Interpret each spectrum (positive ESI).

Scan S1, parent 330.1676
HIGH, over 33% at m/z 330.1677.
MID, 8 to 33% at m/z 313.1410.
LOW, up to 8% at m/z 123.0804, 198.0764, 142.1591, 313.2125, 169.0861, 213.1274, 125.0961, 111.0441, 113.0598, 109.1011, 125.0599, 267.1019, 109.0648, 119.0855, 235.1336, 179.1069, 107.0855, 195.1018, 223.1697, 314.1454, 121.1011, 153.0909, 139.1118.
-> Best ion formula, uncertain: C17H25NNaO4+. RT = 4.8 min

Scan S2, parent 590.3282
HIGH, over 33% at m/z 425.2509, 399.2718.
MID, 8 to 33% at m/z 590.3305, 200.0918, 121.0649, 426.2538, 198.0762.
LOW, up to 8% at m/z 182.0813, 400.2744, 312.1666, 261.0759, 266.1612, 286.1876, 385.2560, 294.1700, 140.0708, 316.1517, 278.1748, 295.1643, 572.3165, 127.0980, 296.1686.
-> Best ion formula, uncertain: C28H44N7O7+. RT = 4.6 min

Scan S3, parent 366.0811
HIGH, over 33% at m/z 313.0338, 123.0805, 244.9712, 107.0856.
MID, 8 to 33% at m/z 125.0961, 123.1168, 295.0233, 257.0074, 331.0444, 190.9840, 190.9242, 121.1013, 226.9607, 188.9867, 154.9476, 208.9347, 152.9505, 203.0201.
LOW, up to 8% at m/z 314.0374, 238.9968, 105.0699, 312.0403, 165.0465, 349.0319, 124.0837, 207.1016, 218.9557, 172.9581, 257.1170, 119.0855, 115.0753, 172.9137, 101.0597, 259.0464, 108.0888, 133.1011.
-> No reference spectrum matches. No formula scored well. Neutral losses: H2O + NH3 to 331.0444. Low-mass fragments fit 125.0961 C8H13O+, 123.1168 C9H15+, 121.1013 C9H13+, 107.0856 C8H11+, 105.0699 C8H9+. RT = 4.6 min

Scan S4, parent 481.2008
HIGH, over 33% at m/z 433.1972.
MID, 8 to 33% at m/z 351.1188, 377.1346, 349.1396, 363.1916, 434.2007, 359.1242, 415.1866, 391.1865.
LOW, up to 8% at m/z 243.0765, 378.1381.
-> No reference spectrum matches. Formula candidates: C23H33N2O7S+ (98% of fragment height). Neutral losses: CH4S to 433.1972. RT = 4.7 min

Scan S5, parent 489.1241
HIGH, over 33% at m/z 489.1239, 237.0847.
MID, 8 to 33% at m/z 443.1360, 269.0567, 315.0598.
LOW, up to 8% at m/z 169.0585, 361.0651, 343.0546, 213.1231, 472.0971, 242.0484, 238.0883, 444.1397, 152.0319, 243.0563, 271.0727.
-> Likely formula C20H26N4O5S2 ([M+Na]+, ion C20H26N4NaO5S2+). Class: Carboxylic acids and derivatives. Another ion of the same compound would help confirm this. RT = 4.6 min

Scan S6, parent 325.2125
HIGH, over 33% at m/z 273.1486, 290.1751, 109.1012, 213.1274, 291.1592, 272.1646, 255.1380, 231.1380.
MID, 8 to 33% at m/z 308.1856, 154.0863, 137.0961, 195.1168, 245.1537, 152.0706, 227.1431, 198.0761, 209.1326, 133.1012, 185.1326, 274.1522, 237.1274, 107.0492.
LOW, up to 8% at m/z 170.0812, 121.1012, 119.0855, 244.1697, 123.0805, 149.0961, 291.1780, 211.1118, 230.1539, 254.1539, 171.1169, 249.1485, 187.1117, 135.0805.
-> Likely formula C17H25NO4 ([M+NH4]+, ion C17H29N2O4+). RT = 4.7 min.
Candidates for C17H25NO4 [M+NH4]+, with the chance of each: 5% 9-Methylstreptimidone, CC=CC(C)=CC(C)C(=O)CC(O)CC1CC(=O)NC(=O)C1; 5% Antibiotic S 632-C, CC=CC(C)=CC(C)C(=O)CC1CC(CC(N)=O)CC(=O)O1; 90% other

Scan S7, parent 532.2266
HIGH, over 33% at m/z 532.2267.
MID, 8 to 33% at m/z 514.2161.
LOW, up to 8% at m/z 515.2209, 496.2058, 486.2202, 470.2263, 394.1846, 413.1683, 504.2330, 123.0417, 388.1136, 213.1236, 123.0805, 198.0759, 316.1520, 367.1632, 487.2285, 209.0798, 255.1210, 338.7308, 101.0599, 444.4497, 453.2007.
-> Likely formula C24H35N3O9 ([M+Na]+, ion C24H35N3NaO9+). Class: Carboxylic acids and derivatives. Another ion of the same compound would help confirm this. RT = 4.6 min

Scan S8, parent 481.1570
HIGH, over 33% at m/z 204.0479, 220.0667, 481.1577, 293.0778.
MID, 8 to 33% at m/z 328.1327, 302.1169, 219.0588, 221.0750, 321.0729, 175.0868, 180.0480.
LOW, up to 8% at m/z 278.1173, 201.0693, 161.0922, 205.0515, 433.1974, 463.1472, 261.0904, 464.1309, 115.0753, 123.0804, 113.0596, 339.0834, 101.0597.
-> Best ion formula, uncertain: C21H29N4O5S2+. RT = 4.8 min

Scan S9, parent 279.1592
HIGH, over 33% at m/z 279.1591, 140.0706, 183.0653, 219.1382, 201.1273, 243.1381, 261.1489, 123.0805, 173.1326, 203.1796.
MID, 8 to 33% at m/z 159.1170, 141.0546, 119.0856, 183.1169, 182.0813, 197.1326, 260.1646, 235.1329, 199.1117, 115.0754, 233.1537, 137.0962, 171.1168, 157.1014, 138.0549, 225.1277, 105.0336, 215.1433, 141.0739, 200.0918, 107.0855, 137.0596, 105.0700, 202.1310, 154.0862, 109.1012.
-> Likely formula C16H22O4 ([M+H]+, ion C16H23O4+). RT = 4.6 min

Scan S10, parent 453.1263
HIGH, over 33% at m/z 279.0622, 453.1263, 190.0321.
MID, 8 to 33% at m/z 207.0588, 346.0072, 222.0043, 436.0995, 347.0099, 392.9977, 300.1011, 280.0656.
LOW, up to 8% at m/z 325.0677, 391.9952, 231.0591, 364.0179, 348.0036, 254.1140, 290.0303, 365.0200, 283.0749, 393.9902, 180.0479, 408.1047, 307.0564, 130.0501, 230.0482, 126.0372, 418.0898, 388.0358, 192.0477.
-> Best ion formula, uncertain: C19H25N4O5S2+. RT = 4.6 min

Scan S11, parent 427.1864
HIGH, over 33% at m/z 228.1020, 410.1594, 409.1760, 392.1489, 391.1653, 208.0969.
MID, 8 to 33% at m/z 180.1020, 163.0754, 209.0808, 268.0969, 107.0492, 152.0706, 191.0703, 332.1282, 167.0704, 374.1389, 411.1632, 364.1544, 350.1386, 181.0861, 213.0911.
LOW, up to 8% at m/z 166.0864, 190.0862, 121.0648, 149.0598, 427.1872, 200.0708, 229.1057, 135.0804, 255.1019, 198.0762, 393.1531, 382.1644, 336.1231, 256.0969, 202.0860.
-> Likely formula C23H26N2O6 ([M+H]+, ion C23H27N2O6+). RT = 4.6 min

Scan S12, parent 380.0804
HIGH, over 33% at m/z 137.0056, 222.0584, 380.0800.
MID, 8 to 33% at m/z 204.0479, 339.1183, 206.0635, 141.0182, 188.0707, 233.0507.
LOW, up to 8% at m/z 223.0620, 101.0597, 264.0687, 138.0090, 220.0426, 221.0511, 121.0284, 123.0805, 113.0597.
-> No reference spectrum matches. Formula candidates: C17H18NO7S+ (90% of fragment height). Top candidate: [M+H]+ of C17H17NO7S. Neutral losses: C6H8O6 to 204.0479. RT = 4.8 min

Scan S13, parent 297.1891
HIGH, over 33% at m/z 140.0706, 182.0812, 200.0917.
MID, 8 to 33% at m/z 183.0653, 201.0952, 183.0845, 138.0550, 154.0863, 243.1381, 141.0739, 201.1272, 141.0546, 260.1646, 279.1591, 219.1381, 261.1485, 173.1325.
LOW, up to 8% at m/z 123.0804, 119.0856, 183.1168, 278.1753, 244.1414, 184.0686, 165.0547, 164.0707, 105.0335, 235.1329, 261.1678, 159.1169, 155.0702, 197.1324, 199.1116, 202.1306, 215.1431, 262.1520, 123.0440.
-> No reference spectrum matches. Formula candidates: C12H26N4NaO3+ (66% of fragment height). Low-mass fragments fit 119.0856 C9H11+. RT = 4.6 min

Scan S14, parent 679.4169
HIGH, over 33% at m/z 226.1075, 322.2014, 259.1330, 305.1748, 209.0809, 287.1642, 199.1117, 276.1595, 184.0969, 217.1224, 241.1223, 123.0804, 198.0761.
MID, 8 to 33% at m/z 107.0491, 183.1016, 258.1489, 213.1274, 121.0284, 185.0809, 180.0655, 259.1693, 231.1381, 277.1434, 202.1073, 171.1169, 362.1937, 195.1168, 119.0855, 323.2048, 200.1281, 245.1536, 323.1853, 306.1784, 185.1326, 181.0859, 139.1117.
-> Best ion formula, uncertain: C36H59N2O10+. RT = 4.8 min

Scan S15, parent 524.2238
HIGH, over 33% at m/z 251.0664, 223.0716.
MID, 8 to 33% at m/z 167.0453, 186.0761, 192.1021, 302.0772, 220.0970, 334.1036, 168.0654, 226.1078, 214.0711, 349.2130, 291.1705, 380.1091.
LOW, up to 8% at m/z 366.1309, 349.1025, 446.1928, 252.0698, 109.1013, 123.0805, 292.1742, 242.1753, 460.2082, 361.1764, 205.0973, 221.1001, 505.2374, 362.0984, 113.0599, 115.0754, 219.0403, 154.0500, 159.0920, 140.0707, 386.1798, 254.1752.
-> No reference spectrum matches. Formula candidates: C24H34N3O10+ (97% of fragment height); C25H38N3O5S2+ (100% of fragment height). Low-mass fragments fit 123.0805 C8H11O+, 109.1013 C8H13+. RT = 4.7 min

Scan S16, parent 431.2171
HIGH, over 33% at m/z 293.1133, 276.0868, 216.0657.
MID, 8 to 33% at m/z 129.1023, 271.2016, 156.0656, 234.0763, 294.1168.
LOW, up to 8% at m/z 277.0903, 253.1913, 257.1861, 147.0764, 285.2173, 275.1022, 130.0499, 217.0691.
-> Likely formula C23H30N2O6 ([M+H]+, ion C23H31N2O6+). RT = 4.7 min

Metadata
Source: Streptomyces sp.
MS platform: Q Exactive
Run details: method: C18 reversed phase, positive mode DDA, Q Exactive; medium: ISP-2 agar; time: 14 days; material: culture extract; extract: methanol
Study: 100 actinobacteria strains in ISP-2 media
